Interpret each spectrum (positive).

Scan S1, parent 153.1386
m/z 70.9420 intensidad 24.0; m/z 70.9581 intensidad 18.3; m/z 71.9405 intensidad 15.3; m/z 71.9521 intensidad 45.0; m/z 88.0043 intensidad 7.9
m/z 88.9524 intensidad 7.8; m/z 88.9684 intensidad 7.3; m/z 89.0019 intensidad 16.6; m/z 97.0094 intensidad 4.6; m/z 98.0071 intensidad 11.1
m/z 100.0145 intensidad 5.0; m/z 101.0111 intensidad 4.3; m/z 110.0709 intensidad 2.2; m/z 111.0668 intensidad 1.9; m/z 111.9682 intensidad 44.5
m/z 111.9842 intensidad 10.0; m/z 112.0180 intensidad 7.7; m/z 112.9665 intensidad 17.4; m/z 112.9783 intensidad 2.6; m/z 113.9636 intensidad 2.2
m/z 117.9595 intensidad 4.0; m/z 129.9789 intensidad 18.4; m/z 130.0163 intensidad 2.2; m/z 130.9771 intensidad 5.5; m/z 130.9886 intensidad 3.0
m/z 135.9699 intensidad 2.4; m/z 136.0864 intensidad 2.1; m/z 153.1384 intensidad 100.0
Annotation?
Tentative composition C9H17N2+. Another ion of the same compound would help confirm this. Some main peaks are unassigned, so the spectrum may be mixed. RT = 387 s

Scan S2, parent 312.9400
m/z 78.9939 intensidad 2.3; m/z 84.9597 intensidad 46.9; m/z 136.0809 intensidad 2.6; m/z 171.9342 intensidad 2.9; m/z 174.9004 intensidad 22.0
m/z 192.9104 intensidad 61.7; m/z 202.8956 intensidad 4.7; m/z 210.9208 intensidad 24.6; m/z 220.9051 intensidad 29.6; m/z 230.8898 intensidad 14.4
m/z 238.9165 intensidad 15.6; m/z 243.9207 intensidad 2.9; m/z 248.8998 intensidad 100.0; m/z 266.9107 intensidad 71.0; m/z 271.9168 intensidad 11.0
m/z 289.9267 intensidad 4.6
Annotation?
Likely inorganic or metal-containing ion. Confidence 0.80. RT = 387 s

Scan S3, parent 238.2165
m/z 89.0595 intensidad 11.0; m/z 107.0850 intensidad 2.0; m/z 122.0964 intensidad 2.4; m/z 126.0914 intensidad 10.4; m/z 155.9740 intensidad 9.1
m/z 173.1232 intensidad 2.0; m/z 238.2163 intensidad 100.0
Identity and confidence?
Tentative composition C15H28NO+. RT = 390 s

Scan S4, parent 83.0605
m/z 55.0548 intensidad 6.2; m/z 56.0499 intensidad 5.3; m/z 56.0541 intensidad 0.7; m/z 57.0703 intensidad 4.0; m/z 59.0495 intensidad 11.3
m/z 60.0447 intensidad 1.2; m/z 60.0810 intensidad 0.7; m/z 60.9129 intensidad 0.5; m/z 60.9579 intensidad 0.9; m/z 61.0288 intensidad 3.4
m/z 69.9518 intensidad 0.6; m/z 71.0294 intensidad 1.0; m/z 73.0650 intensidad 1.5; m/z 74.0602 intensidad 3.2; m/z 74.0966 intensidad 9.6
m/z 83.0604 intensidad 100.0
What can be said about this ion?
Tentative composition C4H7N2+. RT = 390 s

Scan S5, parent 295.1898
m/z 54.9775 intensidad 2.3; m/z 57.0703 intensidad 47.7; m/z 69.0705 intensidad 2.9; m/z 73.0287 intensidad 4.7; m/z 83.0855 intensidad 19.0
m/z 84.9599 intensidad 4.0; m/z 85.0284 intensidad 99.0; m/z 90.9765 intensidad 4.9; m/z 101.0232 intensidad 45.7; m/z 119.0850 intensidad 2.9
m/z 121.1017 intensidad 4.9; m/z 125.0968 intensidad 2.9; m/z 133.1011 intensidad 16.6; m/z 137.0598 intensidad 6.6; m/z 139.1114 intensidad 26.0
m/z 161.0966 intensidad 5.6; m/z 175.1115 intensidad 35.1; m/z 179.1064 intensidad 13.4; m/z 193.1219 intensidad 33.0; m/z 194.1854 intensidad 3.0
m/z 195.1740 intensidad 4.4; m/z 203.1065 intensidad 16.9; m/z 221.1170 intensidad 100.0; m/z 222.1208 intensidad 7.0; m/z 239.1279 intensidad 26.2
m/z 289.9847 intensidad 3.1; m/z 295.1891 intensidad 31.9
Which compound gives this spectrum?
Ion C17H27O4+, likely [M+H]+ of C17H26O4; structure open. Confidence 0.88. RT = 391 s.
Fragment ions: m/z 57.0703 C4H9+ | m/z 73.0287 C3H5O2+ | m/z 83.0855 C6H11+ | m/z 85.0284 C4H5O2+ | m/z 101.0232 C4H5O3+ | m/z 121.1017 C9H13+ | m/z 133.1011 C10H13+ | m/z 137.0598 C8H9O2+ | m/z 139.1114 C9H15O+ | m/z 161.0966 C11H13O+ | m/z 175.1115 C12H15O+ | m/z 179.1064 C11H15O2+ | m/z 193.1219 C12H17O2+ | m/z 195.1740 C13H23O+ | m/z 221.1170 C13H17O3+ (C4H10O lost) | m/z 239.1279 C13H19O4+ (C4H8 lost) | m/z 295.1891 precursor

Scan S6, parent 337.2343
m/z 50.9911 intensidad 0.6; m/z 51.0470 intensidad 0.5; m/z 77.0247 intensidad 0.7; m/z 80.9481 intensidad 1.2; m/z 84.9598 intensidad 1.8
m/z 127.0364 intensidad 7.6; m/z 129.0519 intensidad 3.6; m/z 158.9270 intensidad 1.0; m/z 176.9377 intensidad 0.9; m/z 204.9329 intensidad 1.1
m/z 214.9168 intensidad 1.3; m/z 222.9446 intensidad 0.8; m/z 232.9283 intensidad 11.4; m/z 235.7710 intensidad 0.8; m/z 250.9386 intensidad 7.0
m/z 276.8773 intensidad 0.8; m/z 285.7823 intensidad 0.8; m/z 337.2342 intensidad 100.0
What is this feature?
Tentative composition C18H34NaO4+. Another ion of the same compound would help confirm this. RT = 391 s

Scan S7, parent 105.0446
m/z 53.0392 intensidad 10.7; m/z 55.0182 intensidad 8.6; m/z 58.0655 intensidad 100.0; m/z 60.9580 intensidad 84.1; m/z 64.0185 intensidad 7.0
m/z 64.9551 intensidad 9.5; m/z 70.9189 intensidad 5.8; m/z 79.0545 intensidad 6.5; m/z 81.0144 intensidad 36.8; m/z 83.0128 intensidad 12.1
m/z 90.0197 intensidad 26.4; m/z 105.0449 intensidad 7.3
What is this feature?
Tentative composition C6H5N2+. The call may need more than this one scan. Some main peaks are unassigned, so the spectrum may be mixed. RT = 391 s

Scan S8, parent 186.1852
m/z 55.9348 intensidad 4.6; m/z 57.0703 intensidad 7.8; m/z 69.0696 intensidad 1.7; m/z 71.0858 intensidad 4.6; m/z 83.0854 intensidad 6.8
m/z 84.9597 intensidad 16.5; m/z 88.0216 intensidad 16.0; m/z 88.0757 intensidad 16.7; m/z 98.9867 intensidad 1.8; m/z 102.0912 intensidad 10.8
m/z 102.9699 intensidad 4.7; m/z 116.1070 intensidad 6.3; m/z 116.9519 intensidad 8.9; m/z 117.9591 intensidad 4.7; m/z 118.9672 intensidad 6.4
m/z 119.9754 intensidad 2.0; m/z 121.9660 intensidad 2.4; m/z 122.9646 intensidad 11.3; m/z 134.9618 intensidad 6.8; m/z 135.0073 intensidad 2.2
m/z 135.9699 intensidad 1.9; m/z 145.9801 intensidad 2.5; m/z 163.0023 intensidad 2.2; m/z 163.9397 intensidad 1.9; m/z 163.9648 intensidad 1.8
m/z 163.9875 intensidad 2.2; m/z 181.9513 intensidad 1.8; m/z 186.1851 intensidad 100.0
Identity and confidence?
Ion C11H24NO+, likely [M+H]+ of C11H23NO; structure open. RT = 392 s

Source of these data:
Source given for the study: food fermentation metagenome
Instrument: Q Exactive
Preparation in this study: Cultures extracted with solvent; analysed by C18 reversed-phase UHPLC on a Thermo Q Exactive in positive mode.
Method: C18 RP-UHPLC positive, Q Exactive
Study: cheese cultures - Jan 2018
MassIVE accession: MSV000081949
